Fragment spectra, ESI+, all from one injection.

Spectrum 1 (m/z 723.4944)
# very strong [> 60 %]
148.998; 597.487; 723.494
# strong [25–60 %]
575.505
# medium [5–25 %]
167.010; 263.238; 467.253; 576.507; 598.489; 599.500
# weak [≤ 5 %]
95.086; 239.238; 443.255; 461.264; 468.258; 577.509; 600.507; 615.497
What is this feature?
Fragments: 263.238 C18H31O+, 148.998 C2H7NaO4P+. [M+Na]+ of C39H73O8P; a weak lead is CCCCCC=CCC=CCCCCCCCC(=O)OCC(COP(=O)(O)OCC)OC(=O)CCCCCCCCCCCCCCC or something close to it. Retention time: 10.9 min.
Possible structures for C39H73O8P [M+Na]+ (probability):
1-palmitoyl-2-linoleoyl-glycero-3-phosphoethanol, CCCCCC=CCC=CCCCCCCCC(=O)OC(COC(=O)CCCCCCCCCCCCCCC)COP(=O)(O)OCC: 0.30
CCCCCC=CCC=CCCCCCCCC(=O)OCC(COP(=O)(O)OCC)OC(=O)CCCCCCCCCCCCCCC: 0.20
CCCCCC=CCC=CCCCCCCCC(=O)OC(COC(=O)C(C)CCCCCCCCCCCCC)COP(=O)(O)OCC: 0.04
none of these: 0.46

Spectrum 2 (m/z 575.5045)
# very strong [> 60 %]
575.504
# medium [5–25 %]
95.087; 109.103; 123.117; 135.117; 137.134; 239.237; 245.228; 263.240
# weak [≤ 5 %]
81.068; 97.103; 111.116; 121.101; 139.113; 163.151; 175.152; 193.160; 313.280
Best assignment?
Best ion formula, uncertain: C37H67O4+. Retention time: 10.9 min.

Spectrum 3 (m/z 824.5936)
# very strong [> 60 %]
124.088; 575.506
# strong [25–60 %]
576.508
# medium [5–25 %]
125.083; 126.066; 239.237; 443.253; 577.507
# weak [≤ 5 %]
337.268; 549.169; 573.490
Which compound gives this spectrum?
Low-mass fragments fit 126.066 C5H8N3O+, 124.088 C6H10N3+. Retention time: 11.1 min.

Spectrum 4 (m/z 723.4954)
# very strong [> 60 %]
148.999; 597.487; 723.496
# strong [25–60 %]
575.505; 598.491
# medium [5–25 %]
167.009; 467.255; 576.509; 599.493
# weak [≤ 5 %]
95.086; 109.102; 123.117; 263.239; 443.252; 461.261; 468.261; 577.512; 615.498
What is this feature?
[M+Na]+ of C39H73O8P; a weak lead is CCCCCC=CCC=CCCCCCCCC(=O)OCC(COP(=O)(O)OCC)OC(=O)CCCCCCCCCCCCCCC or something close to it. Retention time: 11.4 min.
Possible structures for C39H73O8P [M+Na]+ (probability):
1-palmitoyl-2-linoleoyl-glycero-3-phosphoethanol, CCCCCC=CCC=CCCCCCCCC(=O)OC(COC(=O)CCCCCCCCCCCCCCC)COP(=O)(O)OCC: 0.30
CCCCCC=CCC=CCCCCCCCC(=O)OCC(COP(=O)(O)OCC)OC(=O)CCCCCCCCCCCCCCC: 0.20
CCCCCC=CCC=CCCCCCCCC(=O)OC(COC(=O)C(C)CCCCCCCCCCCCC)COP(=O)(O)OCC: 0.04
none of these: 0.46

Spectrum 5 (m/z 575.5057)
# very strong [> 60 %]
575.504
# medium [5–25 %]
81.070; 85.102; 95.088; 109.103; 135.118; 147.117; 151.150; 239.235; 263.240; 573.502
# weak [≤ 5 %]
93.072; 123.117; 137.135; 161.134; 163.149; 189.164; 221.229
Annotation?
Assigned ions: 151.150 C11H19+, 147.117 C11H15+, 85.102 C6H13+, 81.070 C6H9+. Best ion formula, uncertain: C37H67O4+. Retention time: 11.4 min.

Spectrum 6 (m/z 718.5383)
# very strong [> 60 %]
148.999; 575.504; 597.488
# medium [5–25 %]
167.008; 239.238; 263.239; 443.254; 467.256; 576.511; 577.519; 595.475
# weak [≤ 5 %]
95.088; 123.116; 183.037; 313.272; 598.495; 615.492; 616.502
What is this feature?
Fragments: 597.488 C32H70O7P+, 595.475 C32H68O7P+, 575.504 C37H67O4+, 263.239 C18H31O+, 239.238 C16H31O+. Ion formula C39H77NO8P+; adduct and structure open. Retention time: 11.4 min.

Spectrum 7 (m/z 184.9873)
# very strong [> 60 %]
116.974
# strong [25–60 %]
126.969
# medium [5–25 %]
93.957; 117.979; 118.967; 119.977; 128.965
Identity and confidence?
Reads as inorganic or metal-containing ion. Retention time: 11.6 min.

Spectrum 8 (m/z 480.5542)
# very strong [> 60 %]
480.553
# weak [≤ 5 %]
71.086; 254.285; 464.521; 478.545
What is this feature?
Best ion formula, uncertain: C33H70N+. A better scan would help confirm this. Retention time: 11.8 min.

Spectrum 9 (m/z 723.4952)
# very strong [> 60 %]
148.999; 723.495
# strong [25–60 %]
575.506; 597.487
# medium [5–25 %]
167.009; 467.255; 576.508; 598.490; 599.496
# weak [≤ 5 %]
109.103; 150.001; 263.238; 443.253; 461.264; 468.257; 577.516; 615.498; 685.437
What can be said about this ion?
[M+Na]+ of C39H73O8P; a weak lead is CCCCCC=CCC=CCCCCCCCC(=O)OCC(COP(=O)(O)OCC)OC(=O)CCCCCCCCCCCCCCC or something close to it. Retention time: 11.9 min.
Possible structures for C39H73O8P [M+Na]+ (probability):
1-palmitoyl-2-linoleoyl-glycero-3-phosphoethanol, CCCCCC=CCC=CCCCCCCCC(=O)OC(COC(=O)CCCCCCCCCCCCCCC)COP(=O)(O)OCC: 0.30
CCCCCC=CCC=CCCCCCCCC(=O)OCC(COP(=O)(O)OCC)OC(=O)CCCCCCCCCCCCCCC: 0.20
CCCCCC=CCC=CCCCCCCCC(=O)OC(COC(=O)C(C)CCCCCCCCCCCCC)COP(=O)(O)OCC: 0.04
none of these: 0.46

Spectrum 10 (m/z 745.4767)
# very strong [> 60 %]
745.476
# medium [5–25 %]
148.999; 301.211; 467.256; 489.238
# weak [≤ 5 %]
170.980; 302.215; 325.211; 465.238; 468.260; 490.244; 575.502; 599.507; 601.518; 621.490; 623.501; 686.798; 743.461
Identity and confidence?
Tentative formulas, best first: C38H70N2O10P+, score 0.10. Retention time: 12.0 min.

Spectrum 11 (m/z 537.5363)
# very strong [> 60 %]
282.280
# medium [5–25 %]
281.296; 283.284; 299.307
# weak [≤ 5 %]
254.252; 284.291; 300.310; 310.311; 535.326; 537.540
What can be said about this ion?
Peaks explained: 299.307 C18H39N2O+, 282.280 C18H36NO+, 281.296 C18H37N2+. [M+H]+ of C34H68N2O2; a weak lead is N-[2-(hexadecanoylamino)ethyl]hexadecanamide, CCCCCCCCCCCCCCCC(=O)NCCNC(=O)CCCCCCCCCCCCCCC or something close to it. Class: Fatty Acyls. Retention time: 12.0 min.
Possible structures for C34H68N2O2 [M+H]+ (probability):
N-[2-(hexadecanoylamino)ethyl]hexadecanamide, CCCCCCCCCCCCCCCC(=O)NCCNC(=O)CCCCCCCCCCCCCCC: 0.68
none of these: 0.32

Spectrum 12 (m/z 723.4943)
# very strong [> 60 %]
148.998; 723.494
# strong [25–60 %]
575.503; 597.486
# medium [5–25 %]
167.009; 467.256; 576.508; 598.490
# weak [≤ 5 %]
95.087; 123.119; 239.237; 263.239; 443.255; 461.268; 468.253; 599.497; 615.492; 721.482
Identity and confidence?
[M+Na]+ of C39H73O8P; a weak lead is CCCCCC=CCC=CCCCCCCCC(=O)OCC(COP(=O)(O)OCC)OC(=O)CCCCCCCCCCCCCCC or something close to it. Retention time: 12.5 min.
Possible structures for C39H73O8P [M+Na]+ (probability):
1-palmitoyl-2-linoleoyl-glycero-3-phosphoethanol, CCCCCC=CCC=CCCCCCCCC(=O)OC(COC(=O)CCCCCCCCCCCCCCC)COP(=O)(O)OCC: 0.30
CCCCCC=CCC=CCCCCCCCC(=O)OCC(COP(=O)(O)OCC)OC(=O)CCCCCCCCCCCCCCC: 0.20
CCCCCC=CCC=CCCCCCCCC(=O)OC(COC(=O)C(C)CCCCCCCCCCCCC)COP(=O)(O)OCC: 0.04
none of these: 0.46

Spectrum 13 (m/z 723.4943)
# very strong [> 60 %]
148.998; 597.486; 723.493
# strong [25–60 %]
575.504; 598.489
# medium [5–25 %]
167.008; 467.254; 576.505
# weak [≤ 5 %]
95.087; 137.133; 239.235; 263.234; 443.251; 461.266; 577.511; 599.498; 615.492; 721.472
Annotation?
[M+Na]+ of C39H73O8P; a weak lead is CCCCCC=CCC=CCCCCCCCC(=O)OCC(COP(=O)(O)OCC)OC(=O)CCCCCCCCCCCCCCC or something close to it. Retention time: 13.0 min.
Possible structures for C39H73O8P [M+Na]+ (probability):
1-palmitoyl-2-linoleoyl-glycero-3-phosphoethanol, CCCCCC=CCC=CCCCCCCCC(=O)OC(COC(=O)CCCCCCCCCCCCCCC)COP(=O)(O)OCC: 0.30
CCCCCC=CCC=CCCCCCCCC(=O)OCC(COP(=O)(O)OCC)OC(=O)CCCCCCCCCCCCCCC: 0.20
CCCCCC=CCC=CCCCCCCCC(=O)OC(COC(=O)C(C)CCCCCCCCCCCCC)COP(=O)(O)OCC: 0.04
none of these: 0.46

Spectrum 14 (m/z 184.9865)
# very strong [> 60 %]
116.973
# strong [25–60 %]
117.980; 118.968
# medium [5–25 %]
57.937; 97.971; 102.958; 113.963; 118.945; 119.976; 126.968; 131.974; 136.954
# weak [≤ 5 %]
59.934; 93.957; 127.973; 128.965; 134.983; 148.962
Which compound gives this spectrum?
Reads as inorganic or metal-containing ion. Retention time: 13.2 min.

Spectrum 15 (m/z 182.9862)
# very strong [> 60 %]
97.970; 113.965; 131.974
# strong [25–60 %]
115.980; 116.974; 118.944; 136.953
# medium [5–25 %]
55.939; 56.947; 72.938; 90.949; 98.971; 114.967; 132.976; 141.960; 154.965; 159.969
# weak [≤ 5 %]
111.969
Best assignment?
Reads as inorganic or metal-containing ion. Retention time: 13.4 min.

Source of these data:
Source given for the study: Homo sapiens
Acquired on: maXis II
Material: orange
Food description: Orange fruit
Title: Foodomics - Workshop Dataset
